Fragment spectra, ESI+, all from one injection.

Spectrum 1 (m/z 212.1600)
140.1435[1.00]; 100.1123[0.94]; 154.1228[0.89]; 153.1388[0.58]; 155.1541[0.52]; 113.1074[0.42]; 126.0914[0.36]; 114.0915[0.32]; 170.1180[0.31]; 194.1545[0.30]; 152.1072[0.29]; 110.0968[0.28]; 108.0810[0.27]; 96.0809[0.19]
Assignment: No confident match or formula. Eluted at 5037 s.

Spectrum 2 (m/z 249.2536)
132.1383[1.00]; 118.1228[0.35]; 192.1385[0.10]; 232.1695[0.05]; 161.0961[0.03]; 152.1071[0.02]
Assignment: Fragments with one fitting formula: 132.1383 C7H18NO+, 118.1228 C6H16NO+. Eluted at 5040 s.

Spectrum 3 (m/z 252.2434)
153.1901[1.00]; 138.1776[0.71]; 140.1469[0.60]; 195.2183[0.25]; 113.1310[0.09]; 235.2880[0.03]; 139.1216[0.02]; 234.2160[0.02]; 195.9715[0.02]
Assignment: Best ion formula, uncertain: C15H30N3+. This scan alone may not settle the call. Much of the strong signal is not assigned to this ion. Eluted at 5048 s.

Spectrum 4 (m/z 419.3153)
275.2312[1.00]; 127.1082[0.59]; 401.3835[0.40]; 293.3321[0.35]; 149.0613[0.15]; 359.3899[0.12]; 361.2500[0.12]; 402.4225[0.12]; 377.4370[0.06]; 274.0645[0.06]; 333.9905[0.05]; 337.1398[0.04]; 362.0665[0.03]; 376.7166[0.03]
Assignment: Best ion formula, uncertain: C26H43O4+. This scan alone may not settle the call. Much of the strong signal is not assigned to this ion. Eluted at 5049 s.

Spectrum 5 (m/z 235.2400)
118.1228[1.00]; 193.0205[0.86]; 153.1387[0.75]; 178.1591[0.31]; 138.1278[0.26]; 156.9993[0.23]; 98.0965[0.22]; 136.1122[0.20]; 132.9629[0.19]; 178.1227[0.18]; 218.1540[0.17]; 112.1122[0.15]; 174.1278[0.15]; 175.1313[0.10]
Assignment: The ion at 118.1228 would be the monomer if this is a proton-bound dimer. Fragments with one fitting formula: 118.1228 C6H16NO+. Eluted at 5050 s.

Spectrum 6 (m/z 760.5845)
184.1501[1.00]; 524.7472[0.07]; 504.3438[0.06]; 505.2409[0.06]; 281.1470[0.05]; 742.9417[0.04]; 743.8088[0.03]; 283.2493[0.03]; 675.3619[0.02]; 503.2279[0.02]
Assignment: Ion formula C42H83NO8P+; adduct and structure open. This scan alone may not settle the call. Much of the strong signal is not assigned to this ion. Eluted at 5056 s.

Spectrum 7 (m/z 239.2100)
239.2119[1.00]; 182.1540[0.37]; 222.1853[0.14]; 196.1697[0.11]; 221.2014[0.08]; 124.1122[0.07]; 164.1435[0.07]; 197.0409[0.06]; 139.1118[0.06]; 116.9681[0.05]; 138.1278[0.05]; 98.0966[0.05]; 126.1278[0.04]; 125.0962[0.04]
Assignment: Ion C14H27N2O+, likely [M+H]+ of C14H26N2O; structure open. Eluted at 5066 s.

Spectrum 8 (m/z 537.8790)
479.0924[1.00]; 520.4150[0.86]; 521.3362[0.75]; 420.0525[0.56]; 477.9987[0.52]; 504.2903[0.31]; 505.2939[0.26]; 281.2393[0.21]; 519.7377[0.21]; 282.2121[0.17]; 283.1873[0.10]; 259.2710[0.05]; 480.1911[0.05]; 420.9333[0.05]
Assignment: Reads as inorganic or metal-containing ion. This scan alone may not settle the call. Eluted at 5068 s.

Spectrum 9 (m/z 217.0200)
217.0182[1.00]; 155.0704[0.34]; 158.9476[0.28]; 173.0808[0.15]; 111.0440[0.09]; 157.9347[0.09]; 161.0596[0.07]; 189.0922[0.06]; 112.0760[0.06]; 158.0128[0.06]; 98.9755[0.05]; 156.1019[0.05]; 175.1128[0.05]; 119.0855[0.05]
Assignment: Unassigned. Eluted at 5070 s.

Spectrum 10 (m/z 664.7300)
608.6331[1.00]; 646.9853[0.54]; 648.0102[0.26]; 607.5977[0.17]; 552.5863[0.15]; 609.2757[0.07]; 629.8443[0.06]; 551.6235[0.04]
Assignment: Reads as inorganic or metal-containing ion. This scan alone may not settle the call. Eluted at 5074 s.

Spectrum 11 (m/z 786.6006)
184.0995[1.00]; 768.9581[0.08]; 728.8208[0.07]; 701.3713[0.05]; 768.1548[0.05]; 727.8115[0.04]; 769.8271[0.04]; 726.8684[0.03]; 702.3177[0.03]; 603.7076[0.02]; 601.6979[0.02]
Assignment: Best ion formula, uncertain: C44H85NO8P+. This scan alone may not settle the call. Eluted at 5078 s.

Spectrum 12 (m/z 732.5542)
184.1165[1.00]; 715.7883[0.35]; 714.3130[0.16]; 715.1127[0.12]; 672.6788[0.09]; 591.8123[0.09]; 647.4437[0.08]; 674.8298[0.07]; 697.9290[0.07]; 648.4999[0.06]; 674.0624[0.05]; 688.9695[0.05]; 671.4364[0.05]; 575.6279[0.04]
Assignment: Best ion formula, uncertain: C40H79NO8P+. This scan alone may not settle the call. Much of the strong signal is not assigned to this ion. Eluted at 5084 s.

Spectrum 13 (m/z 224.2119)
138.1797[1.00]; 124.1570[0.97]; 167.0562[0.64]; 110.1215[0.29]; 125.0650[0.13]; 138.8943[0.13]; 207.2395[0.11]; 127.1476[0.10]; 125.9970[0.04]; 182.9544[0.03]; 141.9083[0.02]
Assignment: Ion formula C13H26N3+; adduct and structure open. This scan alone may not settle the call. Much of the strong signal is not assigned to this ion. Eluted at 5092 s.

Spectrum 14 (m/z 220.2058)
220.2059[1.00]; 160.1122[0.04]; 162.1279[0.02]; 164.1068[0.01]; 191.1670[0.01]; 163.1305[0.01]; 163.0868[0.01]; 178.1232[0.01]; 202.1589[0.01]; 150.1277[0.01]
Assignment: Best ion formula, uncertain: C15H26N+. Eluted at 5094 s.

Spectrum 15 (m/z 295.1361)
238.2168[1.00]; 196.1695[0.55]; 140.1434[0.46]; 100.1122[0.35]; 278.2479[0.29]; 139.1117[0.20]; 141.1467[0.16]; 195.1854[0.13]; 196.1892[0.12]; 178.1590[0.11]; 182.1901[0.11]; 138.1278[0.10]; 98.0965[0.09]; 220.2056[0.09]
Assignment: Fragments with one fitting formula: 139.1117 C9H15O+, 100.1122 C6H14N+, 98.0965 C6H12N+. Eluted at 5097 s.

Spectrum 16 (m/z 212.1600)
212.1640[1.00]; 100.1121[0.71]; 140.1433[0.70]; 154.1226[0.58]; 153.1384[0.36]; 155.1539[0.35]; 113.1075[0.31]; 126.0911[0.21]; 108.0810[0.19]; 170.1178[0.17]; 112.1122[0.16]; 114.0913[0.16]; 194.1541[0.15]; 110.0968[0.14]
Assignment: Unknown. Eluted at 5100 s.

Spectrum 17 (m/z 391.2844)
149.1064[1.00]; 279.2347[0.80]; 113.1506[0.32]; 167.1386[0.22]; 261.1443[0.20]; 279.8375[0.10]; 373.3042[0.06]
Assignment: Best ion formula, uncertain: C24H39O4+. This scan alone may not settle the call. Much of the strong signal is not assigned to this ion. Eluted at 5103 s.

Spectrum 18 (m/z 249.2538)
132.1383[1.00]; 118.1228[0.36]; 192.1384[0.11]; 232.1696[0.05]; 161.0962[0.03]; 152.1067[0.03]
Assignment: Fragments with one fitting formula: 132.1383 C7H18NO+, 118.1228 C6H16NO+. Eluted at 5103 s.

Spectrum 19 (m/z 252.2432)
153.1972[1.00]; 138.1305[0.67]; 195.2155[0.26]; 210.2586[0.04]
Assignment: Ion formula C15H30N3+; adduct and structure open. This scan alone may not settle the call. Much of the strong signal is not assigned to this ion. Eluted at 5111 s.

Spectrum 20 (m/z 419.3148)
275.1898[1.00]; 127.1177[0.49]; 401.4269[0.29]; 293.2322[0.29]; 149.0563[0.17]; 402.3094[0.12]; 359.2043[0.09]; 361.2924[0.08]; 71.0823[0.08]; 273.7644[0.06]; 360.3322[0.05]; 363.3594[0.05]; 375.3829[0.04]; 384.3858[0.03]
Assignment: Best ion formula, uncertain: C26H43O4+. Much of the strong signal is not assigned to this ion. Eluted at 5112 s.

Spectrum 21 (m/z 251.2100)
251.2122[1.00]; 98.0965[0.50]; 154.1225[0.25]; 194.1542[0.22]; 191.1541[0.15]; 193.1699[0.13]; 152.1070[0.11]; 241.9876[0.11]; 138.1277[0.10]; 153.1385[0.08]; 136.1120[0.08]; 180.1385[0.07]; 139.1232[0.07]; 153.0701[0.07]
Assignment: Fragments with one fitting formula: 153.1385 C9H17N2+, 152.1070 C9H14NO+, 139.1232 C8H15N2+, 138.1277 C9H16N+, 136.1120 C9H14N+, 98.0965 C6H12N+. Tentative formulas, best first: C15H27N2O+, score 0.82. Top candidate: [M+H]+ of C15H26N2O. Eluted at 5113 s.

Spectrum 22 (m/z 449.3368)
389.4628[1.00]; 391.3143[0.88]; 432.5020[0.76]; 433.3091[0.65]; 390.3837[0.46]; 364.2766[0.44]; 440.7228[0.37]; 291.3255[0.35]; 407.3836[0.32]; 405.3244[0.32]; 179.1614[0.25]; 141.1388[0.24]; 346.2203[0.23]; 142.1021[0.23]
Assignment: Best ion formula, uncertain: C26H45N2O4+. This scan alone may not settle the call. Eluted at 5118 s.

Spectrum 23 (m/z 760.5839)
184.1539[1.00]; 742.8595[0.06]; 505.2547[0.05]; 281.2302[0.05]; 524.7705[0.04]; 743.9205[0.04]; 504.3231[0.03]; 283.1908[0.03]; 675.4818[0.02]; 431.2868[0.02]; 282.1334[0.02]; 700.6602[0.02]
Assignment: Best ion formula, uncertain: C42H83NO8P+. This scan alone may not settle the call. Much of the strong signal is not assigned to this ion. Eluted at 5119 s.

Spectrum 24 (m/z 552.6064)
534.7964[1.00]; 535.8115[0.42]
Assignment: Reads as inorganic or metal-containing ion. This scan alone may not settle the call. Eluted at 5125 s.

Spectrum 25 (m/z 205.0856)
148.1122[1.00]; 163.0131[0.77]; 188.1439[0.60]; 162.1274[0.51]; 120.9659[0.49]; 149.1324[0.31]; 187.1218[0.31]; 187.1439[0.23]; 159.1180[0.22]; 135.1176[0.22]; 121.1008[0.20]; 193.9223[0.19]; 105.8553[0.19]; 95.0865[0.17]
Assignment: Not annotated. Eluted at 5126 s.

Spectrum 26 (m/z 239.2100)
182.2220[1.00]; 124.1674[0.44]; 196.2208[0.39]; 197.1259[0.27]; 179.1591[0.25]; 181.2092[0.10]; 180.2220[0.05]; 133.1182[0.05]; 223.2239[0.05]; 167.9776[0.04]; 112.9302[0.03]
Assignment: Ion formula C14H27N2O+; adduct and structure open. This scan alone may not settle the call. Much of the strong signal is not assigned to this ion. Eluted at 5130 s.

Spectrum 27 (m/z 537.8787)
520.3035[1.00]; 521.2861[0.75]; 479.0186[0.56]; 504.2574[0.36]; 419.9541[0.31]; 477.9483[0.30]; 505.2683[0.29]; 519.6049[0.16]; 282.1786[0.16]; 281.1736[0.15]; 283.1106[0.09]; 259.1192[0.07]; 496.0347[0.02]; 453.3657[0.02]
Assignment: Reads as inorganic or metal-containing ion. This scan alone may not settle the call. Eluted at 5131 s.

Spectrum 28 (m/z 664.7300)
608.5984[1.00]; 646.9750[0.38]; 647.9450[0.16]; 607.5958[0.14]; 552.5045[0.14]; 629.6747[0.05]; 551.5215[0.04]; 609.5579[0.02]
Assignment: Reads as inorganic or metal-containing ion. Eluted at 5137 s.

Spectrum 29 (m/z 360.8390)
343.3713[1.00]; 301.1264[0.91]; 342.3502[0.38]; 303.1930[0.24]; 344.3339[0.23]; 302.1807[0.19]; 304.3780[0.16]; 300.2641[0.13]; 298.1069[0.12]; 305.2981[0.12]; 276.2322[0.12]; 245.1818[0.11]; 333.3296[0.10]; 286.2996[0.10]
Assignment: Reads as inorganic or metal-containing ion. This scan alone may not settle the call. Eluted at 5143 s.

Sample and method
Organism or sample type: Homo sapiens
Acquired on: LTQ Orbitrap Velos
Preparation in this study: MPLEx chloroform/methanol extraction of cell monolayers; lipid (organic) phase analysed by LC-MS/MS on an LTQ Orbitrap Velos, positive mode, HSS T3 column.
Material: primary human airway epithelial cells
Time: 12 h
Treatment: icMERS-CoV infection
Method: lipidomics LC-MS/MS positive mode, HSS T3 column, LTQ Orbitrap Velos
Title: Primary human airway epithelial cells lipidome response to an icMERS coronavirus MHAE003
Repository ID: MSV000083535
